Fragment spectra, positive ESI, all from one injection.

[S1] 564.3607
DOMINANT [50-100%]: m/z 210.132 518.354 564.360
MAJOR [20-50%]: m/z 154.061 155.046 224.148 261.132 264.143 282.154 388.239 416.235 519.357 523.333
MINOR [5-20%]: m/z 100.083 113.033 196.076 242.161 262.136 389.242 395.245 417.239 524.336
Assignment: Neutral losses: CH2O2 to 518.354. Low-mass fragments fit 155.046 C6H7N2O3+, 154.061 C6H8N3O2+. No formula scored well. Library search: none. RT 2.6 min.

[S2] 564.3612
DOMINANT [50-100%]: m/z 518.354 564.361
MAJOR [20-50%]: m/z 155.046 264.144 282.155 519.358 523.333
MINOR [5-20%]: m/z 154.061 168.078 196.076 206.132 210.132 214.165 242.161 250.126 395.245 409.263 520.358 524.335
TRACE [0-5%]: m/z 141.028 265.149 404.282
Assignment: Neutral losses: CH2O2 to 518.354. Low-mass fragments fit 155.046 C6H7N2O3+, 154.061 C6H8N3O2+. No formula scored well. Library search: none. RT 2.5 min.

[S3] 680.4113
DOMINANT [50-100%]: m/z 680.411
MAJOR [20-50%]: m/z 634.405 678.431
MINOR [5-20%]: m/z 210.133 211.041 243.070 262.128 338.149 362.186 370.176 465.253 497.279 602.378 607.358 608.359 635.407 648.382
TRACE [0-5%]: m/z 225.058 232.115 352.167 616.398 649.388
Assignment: Neutral losses: CH4O to 648.382, CH2O2 to 634.405. No formula scored well. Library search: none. RT 2.6 min.

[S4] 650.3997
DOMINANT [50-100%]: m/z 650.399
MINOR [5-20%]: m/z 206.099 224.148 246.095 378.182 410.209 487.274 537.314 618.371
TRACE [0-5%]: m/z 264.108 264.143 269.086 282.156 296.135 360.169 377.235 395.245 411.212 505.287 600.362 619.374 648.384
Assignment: Neutral losses: CH4O to 618.371. No formula scored well. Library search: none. RT 2.4 min.

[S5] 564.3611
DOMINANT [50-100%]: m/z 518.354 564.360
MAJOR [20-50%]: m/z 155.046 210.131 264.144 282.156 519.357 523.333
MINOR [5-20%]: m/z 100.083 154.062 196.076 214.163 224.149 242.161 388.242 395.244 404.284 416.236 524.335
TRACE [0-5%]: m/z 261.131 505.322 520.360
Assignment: Neutral losses: CH2O2 to 518.354. Low-mass fragments fit 155.046 C6H7N2O3+. No formula scored well. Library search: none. RT 2.6 min.

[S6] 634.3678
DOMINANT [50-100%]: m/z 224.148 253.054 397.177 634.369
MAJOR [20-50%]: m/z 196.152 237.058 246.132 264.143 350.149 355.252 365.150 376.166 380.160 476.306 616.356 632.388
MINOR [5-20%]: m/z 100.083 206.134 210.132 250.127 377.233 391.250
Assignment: Neutral losses: H2O to 616.356. No formula scored well. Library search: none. RT 2.6 min.

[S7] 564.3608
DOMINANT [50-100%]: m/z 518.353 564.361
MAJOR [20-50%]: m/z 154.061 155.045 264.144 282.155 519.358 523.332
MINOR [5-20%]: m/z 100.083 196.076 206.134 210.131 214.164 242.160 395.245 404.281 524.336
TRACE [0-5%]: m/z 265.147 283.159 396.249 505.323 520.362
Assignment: Neutral losses: CH2O2 to 518.353. Low-mass fragments fit 155.045 C6H7N2O3+, 154.061 C6H8N3O2+. No formula scored well. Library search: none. RT 2.6 min.

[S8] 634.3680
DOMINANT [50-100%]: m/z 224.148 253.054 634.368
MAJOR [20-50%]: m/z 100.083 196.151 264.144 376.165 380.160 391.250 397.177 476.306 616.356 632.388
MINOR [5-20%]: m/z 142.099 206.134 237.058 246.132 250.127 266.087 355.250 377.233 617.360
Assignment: Neutral losses: H2O to 616.356. No formula scored well. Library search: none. RT 2.6 min.

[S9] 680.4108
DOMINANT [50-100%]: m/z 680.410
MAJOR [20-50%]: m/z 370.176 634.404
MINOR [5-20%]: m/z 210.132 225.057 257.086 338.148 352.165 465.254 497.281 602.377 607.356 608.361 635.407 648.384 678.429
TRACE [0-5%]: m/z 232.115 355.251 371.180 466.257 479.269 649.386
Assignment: Neutral losses: CH4O to 648.384, CH2O2 to 634.404. No formula scored well. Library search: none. RT 2.7 min.

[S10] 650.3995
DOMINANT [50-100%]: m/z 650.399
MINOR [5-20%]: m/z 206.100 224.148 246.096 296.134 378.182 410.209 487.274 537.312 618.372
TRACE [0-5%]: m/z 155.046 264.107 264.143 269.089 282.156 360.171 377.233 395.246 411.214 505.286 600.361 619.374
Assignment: Neutral losses: CH4O to 618.372. No formula scored well. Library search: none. RT 2.3 min.

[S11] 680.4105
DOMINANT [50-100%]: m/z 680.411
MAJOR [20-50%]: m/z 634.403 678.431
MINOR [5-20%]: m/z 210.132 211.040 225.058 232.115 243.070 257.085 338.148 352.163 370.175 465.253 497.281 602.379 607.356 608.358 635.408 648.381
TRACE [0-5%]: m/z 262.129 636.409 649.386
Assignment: Neutral losses: CH4O to 648.381, CH2O2 to 634.403. No formula scored well. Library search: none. RT 2.6 min.

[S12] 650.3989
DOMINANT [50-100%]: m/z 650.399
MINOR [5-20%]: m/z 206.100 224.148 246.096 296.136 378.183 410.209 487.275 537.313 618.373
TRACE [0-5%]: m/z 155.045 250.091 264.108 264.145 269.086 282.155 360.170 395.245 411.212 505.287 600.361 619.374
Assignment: Neutral losses: CH4O to 618.373. Low-mass fragments fit 155.045 C6H7N2O3+. No formula scored well. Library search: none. RT 2.3 min.

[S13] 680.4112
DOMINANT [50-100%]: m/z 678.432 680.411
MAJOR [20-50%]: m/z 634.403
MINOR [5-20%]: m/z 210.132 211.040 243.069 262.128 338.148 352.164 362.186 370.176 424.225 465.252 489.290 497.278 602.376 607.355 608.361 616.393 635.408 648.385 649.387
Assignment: Neutral losses: CH4O to 648.385, CH2O2 to 634.403. No formula scored well. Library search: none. RT 2.6 min.

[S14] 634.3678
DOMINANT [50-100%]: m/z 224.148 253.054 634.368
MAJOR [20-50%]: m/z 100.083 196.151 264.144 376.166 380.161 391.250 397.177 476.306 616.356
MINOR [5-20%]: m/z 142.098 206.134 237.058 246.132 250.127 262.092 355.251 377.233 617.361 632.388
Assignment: Neutral losses: H2O to 616.356. No formula scored well. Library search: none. RT 2.7 min.

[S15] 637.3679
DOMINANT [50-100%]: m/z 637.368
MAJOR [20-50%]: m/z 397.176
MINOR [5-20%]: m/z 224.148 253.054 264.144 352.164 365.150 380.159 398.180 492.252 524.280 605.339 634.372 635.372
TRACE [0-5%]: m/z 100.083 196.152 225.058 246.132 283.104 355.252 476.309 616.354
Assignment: Neutral losses: CH4O to 605.339. No formula scored well. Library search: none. RT 2.6 min.

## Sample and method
Organism: Moorena bouillonii
MS platform: impact HD
Study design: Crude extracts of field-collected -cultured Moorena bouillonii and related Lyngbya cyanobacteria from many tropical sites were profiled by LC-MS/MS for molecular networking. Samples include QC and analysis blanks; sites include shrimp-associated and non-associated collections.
Run details: extract: dichloromethane-methanol (2:1); setting: Paracel Islands; shrimp association: shrimp; material: cyanobacterial biomass; latitude and longitude as deposited: 16.85 N, 112.35 E
Project: Moorena bouillonii extracts
Tags: Cyanobacterium, Moorena bouillonii
MassIVE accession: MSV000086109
